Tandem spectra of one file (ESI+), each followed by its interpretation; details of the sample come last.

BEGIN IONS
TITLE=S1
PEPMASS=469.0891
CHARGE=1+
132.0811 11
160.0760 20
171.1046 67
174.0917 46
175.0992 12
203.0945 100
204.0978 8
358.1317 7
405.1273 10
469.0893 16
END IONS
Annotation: Low-mass fragments fit 132.0811 C9H10N+. Formula candidates: C23H21N2O5S2+ (95% of fragment height). Retention 1834 s.

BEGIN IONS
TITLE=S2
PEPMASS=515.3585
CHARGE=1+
57.0707 63 C4H9+
87.0447 11 C4H7O2+
89.0604 100
121.0652 44 C8H9O+
133.0863 40
147.0808 14 C10H11O+
165.0913 22 C10H13O2+
210.0875 8
233.1904 33 C16H25O+
277.2167 23 C18H29O2+
END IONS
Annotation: [M+H]+ of C28H50O8, probably CC(C)(C)CC(C)(C)c1ccc(OCCOCCOCCOCCOCCOCCOCCO)cc1. Class: Benzene and substituted derivatives. Confidence 0.72. Retention 1835 s.
Ranked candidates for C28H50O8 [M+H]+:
- CC(C)(C)CC(C)(C)c1ccc(OCCOCCOCCOCCOCCOCCOCCO)cc1, p=0.72
- something else, p=0.28

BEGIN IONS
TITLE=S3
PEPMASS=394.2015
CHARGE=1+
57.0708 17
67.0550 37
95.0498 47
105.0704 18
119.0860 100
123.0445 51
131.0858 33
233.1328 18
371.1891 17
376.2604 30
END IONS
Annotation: Formula candidates: C24H28NO4+ (86% of fragment height). Assuming C24H28NO4+: peaks explained: 233.1328 C18H17+, 131.0858 C10H11+, 123.0445 C7H7O2+, 119.0860 C9H11+, 105.0704 C8H9+, 95.0498 C6H7O+, 67.0550 C5H7+, 57.0708 C4H9+. Retention 1835 s.

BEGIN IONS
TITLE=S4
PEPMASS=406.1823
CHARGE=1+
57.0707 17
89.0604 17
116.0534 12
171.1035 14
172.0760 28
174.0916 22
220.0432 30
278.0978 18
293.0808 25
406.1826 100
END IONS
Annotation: Low-mass fragments fit 89.0604 C4H9O2+, 57.0707 C4H9+. Retention 1835 s.

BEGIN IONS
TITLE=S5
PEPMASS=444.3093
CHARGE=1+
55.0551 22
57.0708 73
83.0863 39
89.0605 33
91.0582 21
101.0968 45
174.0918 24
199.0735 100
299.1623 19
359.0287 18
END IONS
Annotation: Low-mass fragments fit 101.0968 C6H13O+, 89.0605 C4H9O2+, 83.0863 C6H11+, 57.0708 C4H9+, 55.0551 C4H7+. Retention 1835 s.

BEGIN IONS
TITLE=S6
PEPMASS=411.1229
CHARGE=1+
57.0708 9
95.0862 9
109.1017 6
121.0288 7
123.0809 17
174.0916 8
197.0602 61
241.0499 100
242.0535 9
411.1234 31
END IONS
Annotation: Low-mass fragments fit 123.0809 C8H11O+, 109.1017 C8H13+, 95.0862 C7H11+, 57.0708 C4H9+. Retention 1835 s.

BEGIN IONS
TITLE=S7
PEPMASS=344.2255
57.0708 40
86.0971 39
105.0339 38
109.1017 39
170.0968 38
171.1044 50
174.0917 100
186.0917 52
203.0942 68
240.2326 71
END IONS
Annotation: Low-mass fragments fit 109.1017 C8H13+, 86.0971 C5H12N+, 57.0708 C4H9+. Retention 1836 s.

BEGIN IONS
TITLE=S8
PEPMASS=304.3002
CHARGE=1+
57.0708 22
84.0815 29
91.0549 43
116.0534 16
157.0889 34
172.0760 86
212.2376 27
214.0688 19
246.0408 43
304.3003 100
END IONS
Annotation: Tentative composition C21H38N+. Retention 1836 s.

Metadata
Source given for the study: environmental samples
Study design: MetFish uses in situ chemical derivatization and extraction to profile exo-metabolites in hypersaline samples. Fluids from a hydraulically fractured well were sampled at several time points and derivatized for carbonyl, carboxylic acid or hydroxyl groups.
Method: amino acid targeted analysis
Material: fracking fluid
Project: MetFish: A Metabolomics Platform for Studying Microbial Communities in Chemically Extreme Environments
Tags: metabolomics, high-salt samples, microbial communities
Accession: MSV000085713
